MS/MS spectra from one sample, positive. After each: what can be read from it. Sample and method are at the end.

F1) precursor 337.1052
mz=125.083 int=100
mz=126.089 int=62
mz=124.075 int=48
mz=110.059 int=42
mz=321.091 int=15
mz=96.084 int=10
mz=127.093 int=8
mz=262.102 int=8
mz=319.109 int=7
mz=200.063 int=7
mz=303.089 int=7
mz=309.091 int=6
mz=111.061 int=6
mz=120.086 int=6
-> Reads as siloxane background ion. A better scan would help confirm this. Retention 252 s.

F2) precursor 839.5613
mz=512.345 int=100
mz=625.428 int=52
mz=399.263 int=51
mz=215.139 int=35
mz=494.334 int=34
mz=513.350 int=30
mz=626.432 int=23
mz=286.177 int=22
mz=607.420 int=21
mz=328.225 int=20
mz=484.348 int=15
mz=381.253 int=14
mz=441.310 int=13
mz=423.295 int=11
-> Tentative composition C48H80NaO10+. A better scan would help confirm this. Retention 263 s.

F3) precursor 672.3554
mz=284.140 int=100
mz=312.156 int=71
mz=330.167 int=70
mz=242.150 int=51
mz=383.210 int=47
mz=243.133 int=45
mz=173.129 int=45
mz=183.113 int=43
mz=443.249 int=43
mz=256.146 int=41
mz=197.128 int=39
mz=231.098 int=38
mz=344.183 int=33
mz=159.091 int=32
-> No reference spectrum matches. No confident formula. Fragments with one fitting formula: 173.129 C8H17N2O2+. Retention 259 s.

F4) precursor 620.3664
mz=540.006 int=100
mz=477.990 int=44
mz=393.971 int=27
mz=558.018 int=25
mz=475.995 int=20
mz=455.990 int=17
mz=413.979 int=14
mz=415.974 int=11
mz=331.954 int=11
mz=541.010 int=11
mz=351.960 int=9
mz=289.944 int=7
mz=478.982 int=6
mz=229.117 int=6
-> Composition C31H50N5O8+; not identified further. A better scan would help confirm this. Much of the strong signal is not assigned to this ion. Retention 257 s.

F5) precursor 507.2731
mz=507.273 int=100 <precursor>
mz=382.258 int=86 <C21H36NO5+ loss of C2H7NO3S>
mz=221.153 int=54 <C14H21O2+>
mz=126.022 int=40 <C2H8NO3S+>
mz=203.143 int=20 <C14H19O+>
mz=383.262 int=17
mz=185.134 int=17
mz=175.148 int=15 <C13H19+>
mz=144.104 int=13
mz=346.170 int=12
mz=381.276 int=11 <C21H37N2O4+ loss of C2H6O4S>
mz=137.096 int=11 <C9H13O+>
mz=222.154 int=9
mz=123.081 int=9 <C8H11O+>
-> Tentative composition C23H43N2O8S+. Retention 243 s.

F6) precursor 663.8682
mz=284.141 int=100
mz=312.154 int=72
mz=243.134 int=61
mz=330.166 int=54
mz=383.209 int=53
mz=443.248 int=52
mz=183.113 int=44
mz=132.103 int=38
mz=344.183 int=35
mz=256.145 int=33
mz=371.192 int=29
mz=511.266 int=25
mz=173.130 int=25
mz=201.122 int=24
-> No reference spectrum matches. No confident formula. Retention 271 s.

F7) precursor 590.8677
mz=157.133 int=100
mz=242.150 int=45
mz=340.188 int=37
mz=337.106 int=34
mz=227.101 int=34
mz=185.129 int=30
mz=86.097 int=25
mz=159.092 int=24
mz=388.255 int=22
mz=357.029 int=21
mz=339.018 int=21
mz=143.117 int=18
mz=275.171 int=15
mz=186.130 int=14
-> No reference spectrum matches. No confident formula. Fragments with one fitting formula: 159.092 C10H11N2+. Often a marker: 159.092 (tryptophan immonium); isomers are possible. Retention 238 s.

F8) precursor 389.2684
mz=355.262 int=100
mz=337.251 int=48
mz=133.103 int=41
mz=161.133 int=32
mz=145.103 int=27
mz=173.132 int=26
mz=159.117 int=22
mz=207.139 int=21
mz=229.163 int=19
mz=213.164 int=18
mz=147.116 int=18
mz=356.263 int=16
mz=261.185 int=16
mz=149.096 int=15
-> Composition C24H37O4+; not identified further. Retention 262 s.

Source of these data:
Species: Acinonyx jubatus
Instrument: maXis
This injection: material: feces; treatment: diet transition phase 3; extract: 50% methanol; method: C18 UHPLC, maXis Q-TOF, positive mode
Project: SEED - Cheetah diet / livers necrosis study - Ion Identity Networking
